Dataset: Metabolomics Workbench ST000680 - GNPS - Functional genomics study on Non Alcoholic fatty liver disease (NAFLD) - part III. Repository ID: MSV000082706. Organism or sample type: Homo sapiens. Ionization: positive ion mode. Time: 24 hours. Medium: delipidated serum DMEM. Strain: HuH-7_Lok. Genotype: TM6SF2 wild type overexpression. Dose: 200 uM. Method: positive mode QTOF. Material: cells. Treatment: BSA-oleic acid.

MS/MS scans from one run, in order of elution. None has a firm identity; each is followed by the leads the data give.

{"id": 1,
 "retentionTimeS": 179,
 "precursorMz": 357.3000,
 "peaks": [[55.0587, 40], [69.0695, 49, "C5H9+"], [81.0674, 79], [83.0855, 38, "C6H11+"], [93.0716, 56], [107.0904, 51], [109.1047, 50], [121.1028, 129], [135.1196, 111], [149.1354, 39], [163.1445, 57], [247.2404, 196], [265.2530, 457, "C18H33O+ (C3H8O3 lost)"], [283.2645, 176, "C18H35O2+ (C3H6O2 lost)"], [339.2894, 519, "C21H39O3+ (H2O lost)"], [339.3044, 104], [340.3672, 47], [357.2984, 999, "precursor"]]}
Likely formula C21H40O4 ([M+H]+, ion C21H41O4+). A better scan would help confirm this. (p = 0.92)

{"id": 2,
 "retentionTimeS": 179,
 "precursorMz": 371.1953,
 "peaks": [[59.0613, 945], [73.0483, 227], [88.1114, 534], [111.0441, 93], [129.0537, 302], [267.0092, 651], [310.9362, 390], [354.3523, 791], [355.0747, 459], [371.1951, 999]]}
Small ions: 88.1114 C5H14N+, 59.0613 C2H7N2+. Formula: undetermined. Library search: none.

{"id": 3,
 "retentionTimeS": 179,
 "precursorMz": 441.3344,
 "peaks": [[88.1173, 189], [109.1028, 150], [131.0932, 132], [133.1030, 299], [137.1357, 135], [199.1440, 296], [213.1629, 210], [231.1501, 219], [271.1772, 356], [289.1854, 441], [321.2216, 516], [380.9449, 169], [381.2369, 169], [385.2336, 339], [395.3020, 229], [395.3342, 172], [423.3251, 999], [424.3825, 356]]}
Losses from the precursor: H2O to 423.3251. Formula: undetermined. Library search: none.

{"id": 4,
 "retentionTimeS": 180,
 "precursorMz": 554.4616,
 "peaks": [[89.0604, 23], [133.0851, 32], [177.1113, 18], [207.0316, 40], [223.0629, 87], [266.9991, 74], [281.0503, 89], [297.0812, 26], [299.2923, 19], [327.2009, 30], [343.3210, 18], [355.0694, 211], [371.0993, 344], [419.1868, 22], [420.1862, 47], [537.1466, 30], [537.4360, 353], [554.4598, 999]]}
Losses from the precursor: NH3 to 537.4360. Small ions: 89.0604 C4H9O2+. Formula: undetermined. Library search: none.

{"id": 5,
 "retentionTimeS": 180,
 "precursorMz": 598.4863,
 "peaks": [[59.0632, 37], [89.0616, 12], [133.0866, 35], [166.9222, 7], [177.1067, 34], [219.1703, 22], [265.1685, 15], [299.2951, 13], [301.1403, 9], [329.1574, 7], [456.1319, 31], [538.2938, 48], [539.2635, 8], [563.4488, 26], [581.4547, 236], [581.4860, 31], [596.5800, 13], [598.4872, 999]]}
Composition C31H68NO9+; not identified further. A better scan would help confirm this.

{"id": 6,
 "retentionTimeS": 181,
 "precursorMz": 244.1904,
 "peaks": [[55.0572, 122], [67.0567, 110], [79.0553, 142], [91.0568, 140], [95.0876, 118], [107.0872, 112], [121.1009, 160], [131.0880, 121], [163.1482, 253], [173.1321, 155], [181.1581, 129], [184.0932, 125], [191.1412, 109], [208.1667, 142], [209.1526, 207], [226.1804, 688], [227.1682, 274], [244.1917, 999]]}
Likely formula C13H25NO3 ([M+H]+, ion C13H26NO3+).

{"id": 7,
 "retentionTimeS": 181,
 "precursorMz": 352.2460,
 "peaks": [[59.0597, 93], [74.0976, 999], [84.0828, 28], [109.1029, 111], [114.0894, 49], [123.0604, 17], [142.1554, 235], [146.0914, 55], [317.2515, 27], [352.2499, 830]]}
Small ions: 146.0914 C5H12N3O2+, 59.0597 C2H7N2+. Formula: undetermined. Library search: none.

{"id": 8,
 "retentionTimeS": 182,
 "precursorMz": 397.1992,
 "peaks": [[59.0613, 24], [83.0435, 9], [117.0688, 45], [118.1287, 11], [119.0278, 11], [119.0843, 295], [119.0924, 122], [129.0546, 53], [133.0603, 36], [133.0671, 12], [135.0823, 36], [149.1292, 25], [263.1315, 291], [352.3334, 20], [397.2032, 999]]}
Tentative composition C24H29O5+. This spectrum alone may not be enough to confirm it.

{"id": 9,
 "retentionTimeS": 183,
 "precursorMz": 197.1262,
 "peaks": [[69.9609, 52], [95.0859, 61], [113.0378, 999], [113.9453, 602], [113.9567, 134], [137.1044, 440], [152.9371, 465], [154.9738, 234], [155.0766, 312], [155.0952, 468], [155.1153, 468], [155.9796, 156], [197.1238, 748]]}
Losses from the precursor: C2H2O to 155.1153. Formula: undetermined. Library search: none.

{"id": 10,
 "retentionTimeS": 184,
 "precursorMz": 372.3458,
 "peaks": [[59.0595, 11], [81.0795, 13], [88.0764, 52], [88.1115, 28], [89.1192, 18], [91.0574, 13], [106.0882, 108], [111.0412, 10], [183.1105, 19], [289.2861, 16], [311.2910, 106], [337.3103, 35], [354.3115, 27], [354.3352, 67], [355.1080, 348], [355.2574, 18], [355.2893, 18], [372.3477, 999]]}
Composition C22H46NO3+; not identified further. A better scan would help confirm this.

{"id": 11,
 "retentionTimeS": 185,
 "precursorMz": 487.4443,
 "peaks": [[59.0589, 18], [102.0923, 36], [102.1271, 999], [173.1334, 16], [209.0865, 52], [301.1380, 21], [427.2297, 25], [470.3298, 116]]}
Small ions: 102.1271 C6H16N+. Formula candidates: C28H59N2O4+ (57% of fragment height). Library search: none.

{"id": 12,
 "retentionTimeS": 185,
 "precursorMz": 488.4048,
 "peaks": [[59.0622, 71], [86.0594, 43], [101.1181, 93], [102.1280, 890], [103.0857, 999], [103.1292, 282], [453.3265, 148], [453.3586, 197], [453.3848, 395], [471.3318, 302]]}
Small ions: 103.0857 C4H11N2O+, 102.1280 C6H16N+. Formula: undetermined. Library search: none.

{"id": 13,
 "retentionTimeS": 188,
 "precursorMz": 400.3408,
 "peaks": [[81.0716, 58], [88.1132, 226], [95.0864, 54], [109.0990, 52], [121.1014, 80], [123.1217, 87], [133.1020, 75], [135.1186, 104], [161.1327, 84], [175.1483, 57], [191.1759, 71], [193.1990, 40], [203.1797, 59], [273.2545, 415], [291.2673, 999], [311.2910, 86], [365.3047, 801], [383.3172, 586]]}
Losses from the precursor: NH3 to 383.3172, H2O + NH3 to 365.3047. Formula candidates: C23H46NO4+ (56% of fragment height). Under C23H46NO4+: fragments: 383.3172 C23H43O4+, 365.3047 C23H41O3+, 291.2673 C20H35O+, 203.1797 C15H23+, 175.1483 C13H19+, 161.1327 C12H17+, 133.1020 C10H13+, 121.1014 C9H13+, 95.0864 C7H11+. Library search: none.

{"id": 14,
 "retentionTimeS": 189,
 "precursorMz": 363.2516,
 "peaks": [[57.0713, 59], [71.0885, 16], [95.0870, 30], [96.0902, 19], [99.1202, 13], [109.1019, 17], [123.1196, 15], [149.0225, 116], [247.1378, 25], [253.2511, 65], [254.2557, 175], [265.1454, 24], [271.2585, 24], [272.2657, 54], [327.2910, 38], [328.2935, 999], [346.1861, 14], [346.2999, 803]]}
Tentative composition C22H35O4+. Much of the strong signal is not assigned to this ion.

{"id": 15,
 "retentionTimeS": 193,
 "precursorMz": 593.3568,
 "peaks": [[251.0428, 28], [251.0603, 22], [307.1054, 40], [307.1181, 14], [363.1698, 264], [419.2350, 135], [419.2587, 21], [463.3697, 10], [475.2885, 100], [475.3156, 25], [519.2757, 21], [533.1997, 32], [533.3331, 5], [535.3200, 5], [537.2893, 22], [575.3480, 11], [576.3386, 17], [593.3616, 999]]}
Formula candidates: C35H49N2O6+ (83% of fragment height). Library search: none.

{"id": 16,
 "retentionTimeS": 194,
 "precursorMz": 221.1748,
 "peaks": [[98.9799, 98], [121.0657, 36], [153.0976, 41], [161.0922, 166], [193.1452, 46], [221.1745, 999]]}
Losses from the precursor: C2H4 to 193.1452. Formula: undetermined. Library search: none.

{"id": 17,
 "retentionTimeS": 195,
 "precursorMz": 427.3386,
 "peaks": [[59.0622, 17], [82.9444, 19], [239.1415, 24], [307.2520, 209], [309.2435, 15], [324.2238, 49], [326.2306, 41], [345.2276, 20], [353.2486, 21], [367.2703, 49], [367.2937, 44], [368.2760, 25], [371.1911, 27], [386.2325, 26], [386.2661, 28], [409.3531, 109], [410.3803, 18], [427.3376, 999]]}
Tentative composition C23H48NaO5+. This ion alone may not settle the call.

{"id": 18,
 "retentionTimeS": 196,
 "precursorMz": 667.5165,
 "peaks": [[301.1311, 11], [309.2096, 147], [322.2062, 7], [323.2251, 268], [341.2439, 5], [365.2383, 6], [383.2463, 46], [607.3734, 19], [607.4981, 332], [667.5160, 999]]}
Losses from the precursor: C2H4O2 to 607.4981. Formula candidates: C36H77O6P2+ (94% of fragment height). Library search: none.

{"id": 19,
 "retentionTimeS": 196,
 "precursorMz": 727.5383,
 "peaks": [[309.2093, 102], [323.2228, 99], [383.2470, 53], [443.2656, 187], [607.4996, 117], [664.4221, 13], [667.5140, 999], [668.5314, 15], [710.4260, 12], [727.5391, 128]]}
Formula candidates: C40H76N2O7P+ (92% of fragment height). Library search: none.

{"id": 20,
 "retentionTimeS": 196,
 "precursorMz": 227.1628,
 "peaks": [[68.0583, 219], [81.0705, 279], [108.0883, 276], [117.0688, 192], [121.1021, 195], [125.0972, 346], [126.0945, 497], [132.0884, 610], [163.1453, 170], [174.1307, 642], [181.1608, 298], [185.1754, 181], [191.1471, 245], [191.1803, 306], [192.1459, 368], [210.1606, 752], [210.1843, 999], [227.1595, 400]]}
Small ions: 81.0705 C6H9+. Formula: undetermined. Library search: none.

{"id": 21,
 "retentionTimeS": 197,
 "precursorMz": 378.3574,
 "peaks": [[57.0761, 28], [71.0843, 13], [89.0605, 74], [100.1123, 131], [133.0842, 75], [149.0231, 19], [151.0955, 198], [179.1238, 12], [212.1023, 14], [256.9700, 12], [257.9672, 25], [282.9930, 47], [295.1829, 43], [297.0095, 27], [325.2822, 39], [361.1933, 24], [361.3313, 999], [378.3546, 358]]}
Losses from the precursor: NH3 to 361.3313. Small ions: 100.1123 C6H14N+, 89.0605 C4H9O2+. Formula: undetermined. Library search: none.

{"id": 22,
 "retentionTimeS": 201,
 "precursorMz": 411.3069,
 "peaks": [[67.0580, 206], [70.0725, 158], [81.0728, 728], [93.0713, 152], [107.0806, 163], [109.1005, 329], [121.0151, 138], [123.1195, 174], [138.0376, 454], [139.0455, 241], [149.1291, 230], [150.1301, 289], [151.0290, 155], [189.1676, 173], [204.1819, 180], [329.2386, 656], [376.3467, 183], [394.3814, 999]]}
Small ions: 109.1005 C8H13+, 107.0806 C3H11N2O2+. Formula: undetermined. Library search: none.

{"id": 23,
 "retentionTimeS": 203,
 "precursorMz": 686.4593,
 "peaks": [[113.1325, 13], [136.0432, 54], [149.0224, 244, "C8H5O3+"], [149.1328, 12], [167.0340, 67, "C8H7O4+"], [191.1758, 14], [205.0849, 77, "C12H13O3+"], [261.1476, 42, "C16H21O3+"], [273.2473, 15], [273.2583, 17], [279.0923, 38], [279.1587, 312, "C16H23O4+"], [296.1914, 17], [391.2825, 998, "C24H39O4+"], [408.2940, 999, "C20H42NO7+"], [545.4091, 14], [645.3259, 20], [686.4556, 156, "precursor"]]}
Tentative composition C40H64NO8+. This ion alone may not settle the call. (p = 0.76)

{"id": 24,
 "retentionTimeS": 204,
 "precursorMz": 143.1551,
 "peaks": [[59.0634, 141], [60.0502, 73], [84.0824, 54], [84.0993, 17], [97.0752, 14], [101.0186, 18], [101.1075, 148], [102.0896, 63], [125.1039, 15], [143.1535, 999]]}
Losses from the precursor: C3H6 to 101.1075, C3H9N to 84.0824. Small ions: 101.1075 C5H13N2+. Formula: undetermined. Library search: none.

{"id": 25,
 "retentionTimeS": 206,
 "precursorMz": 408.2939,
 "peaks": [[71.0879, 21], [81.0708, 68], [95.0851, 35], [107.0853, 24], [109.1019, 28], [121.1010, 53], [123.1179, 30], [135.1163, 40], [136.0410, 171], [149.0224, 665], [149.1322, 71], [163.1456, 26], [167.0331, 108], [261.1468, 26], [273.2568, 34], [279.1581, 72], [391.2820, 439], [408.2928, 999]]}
Tentative composition C24H42NO2S+. A better scan would help confirm this. Much of the strong signal is not assigned to this ion.
